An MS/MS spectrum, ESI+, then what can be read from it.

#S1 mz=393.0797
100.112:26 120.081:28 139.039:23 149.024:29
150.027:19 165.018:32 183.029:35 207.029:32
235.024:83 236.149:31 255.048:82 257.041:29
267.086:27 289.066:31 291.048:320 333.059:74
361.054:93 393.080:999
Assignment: C16H18NaO10+; most likely C16H18O10 as [M+Na]+. No structure assigned. Another ion of the same compound would help confirm this. (p = 0.89). Eluted at 127 s.
Peak formulas, by exact mass: 139.039 = C7H7O3+; 149.024 = C8H5O3+; 165.018 = C8H5O4+; 183.029 = C8H7O5+; 207.029 = C10H7O5+; 235.024 = C11H7O6+; 255.048 = C9H12NaO7+; 257.041 = C12H10NaO5+; 267.086 = C13H15O6+; 291.048 = C12H12NaO7+; 333.059 = C14H14NaO8+; 361.054 = C15H14NaO9+; 393.080 = precursor

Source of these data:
Source given for the study: environmental samples
Acquired on: Q Exactive
Preparation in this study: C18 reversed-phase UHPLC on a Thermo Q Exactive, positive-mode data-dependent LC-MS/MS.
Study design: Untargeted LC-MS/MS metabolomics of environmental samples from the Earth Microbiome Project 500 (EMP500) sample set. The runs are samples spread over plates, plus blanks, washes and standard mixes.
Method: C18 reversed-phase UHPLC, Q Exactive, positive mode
Data set: EMP 500 Metabolomics
